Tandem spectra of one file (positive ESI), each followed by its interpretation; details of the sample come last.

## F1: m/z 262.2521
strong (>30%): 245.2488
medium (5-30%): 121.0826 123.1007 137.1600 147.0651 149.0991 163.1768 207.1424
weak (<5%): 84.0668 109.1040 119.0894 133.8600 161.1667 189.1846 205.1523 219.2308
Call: Tentative composition C18H32N+. Another ion of the same compound would help confirm this. Some main peaks are unassigned, so the spectrum may be mixed. RT 20.7 min.

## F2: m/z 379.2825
strong (>30%): 203.1792 [C15H23+] 269.2261 [C20H29+] 287.2368 [C20H31O+ loss of C3H8O3] 379.2840 [precursor]
medium (5-30%): 95.0854 [C7H11+] 119.0854 [C9H11+] 121.1011 [C9H13+] 133.1010 [C10H13+] 161.1322 [C12H17+] 163.1479 [C12H19+] 175.1479 [C13H19+] 177.1637 [C13H21+] 185.1326 [C14H17+] 189.1636 [C14H21+] 203.1430 [C14H19O+] 245.2262 [C18H29+] 259.2419 [C19H31+] 305.2470 [C20H33O2+ loss of C3H6O2]
Call: Ion C23H39O4+, likely [M+H]+ of C23H38O4; structure open. Likely class: Glycerolipids. (p = 1.00). RT 21.0 min.

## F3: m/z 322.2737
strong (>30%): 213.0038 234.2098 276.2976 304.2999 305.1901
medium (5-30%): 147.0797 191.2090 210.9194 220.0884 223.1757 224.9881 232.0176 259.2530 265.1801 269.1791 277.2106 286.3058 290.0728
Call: Tentative composition C20H36NO2+. This scan alone may not settle the call. Some main peaks are unassigned, so the spectrum may be mixed. RT 21.2 min.

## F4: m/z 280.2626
strong (>30%): 245.2262 [C18H29+ loss of H2O + NH3] 263.2370 [C18H31O+ loss of NH3] 280.2633 [precursor]
medium (5-30%): 95.0856 [C7H11+] 97.1012 [C7H13+] 109.1012 [C8H13+] 114.0914 [C6H12NO+] 121.1013 [C9H13+] 123.1168 [C9H15+] 128.1069 [C7H14NO+] 135.1169 [C10H15+] 147.1169 [C11H15+] 149.1325 [C11H17+] 151.1481 [C11H19+] 161.1324 163.1481 [C12H19+] 165.1637 [C12H21+] 179.1794 [C13H23+]
Call: Tentatively the lipid FA 18:2 amide (C18H33NO, [M+H]+). (p = 0.64). RT 21.3 min.

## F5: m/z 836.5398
strong (>30%): 651.5553 [C40H75O6+]
medium (5-30%): 738.6067 749.5942 777.4200 818.5920
weak (<5%): 532.3524 533.1986 652.2453 819.6340
Call: Ion formula C46H79NO10P+; adduct and structure open. Likely class: Glycerophospholipids. This scan alone may not settle the call. (p = 0.98). RT 21.3 min.

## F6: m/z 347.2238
strong (>30%): 206.0731 [C12H13ClN+] 264.1512 [C16H23ClN+ loss of C5H9N] 330.1982 [C21H29ClN+ loss of NH3] 347.2246 [precursor]
medium (5-30%): 142.1590 [C9H20N+] 170.0964 [C12H12N+] 208.2058 [C14H26N+]
weak (<5%): 171.1042 207.0808 295.2294
Call: Tentative composition C21H32ClN2+. (p = 0.66). RT 21.4 min.

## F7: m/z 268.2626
strong (>30%): 233.2263 [C17H29+ loss of H2O + NH3] 251.2369 [C17H31O+ loss of NH3] 268.2634 [precursor]
medium (5-30%): 95.0857 [C7H11+] 97.1013 [C7H13+] 100.0758 [C5H10NO+] 109.1013 [C8H13+] 111.1169 [C8H15+] 114.0914 [C6H12NO+] 121.1013 [C9H13+] 123.1169 [C9H15+] 125.0961 [C8H13O+] 128.1070 [C7H14NO+] 135.1169 [C10H15+] 142.1226 [C8H16NO+] 149.1325 163.1481 177.1638
Call: Tentatively the lipid FA 17:1 amide (C17H33NO, [M+H]+). (p = 0.56). RT 21.5 min.

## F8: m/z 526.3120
strong (>30%): 106.0498 [C3H8NO3+] 184.0730 [C5H15NO4P+] 185.0766 341.3043 [C21H41O3+]
medium (5-30%): 155.0100 [C3H8O5P+] 186.0774 385.2737
weak (<5%): 104.1067 109.1024 133.0858 [C6H13O3+] 233.0841 234.0865 246.8279 341.0209 465.2364 483.1946 508.3049 508.3663
Call: Tentatively the lipid LPS 18:0 (C24H48NO9P, [M+H]+). (p = 0.62). RT 21.5 min.

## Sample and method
Organism or sample type: Mus musculus
Mass spectrometer: LTQ Orbitrap Velos
Material: brain cortex
Method: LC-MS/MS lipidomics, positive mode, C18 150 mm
Treatment: mock (PBS)
Extract: MPLEx chloroform/methanol, lipid phase
Time: 4 days
Strain: C57BL/6J
Dataset: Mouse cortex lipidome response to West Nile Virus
Keywords: omics, lipidomics, WNV
Repository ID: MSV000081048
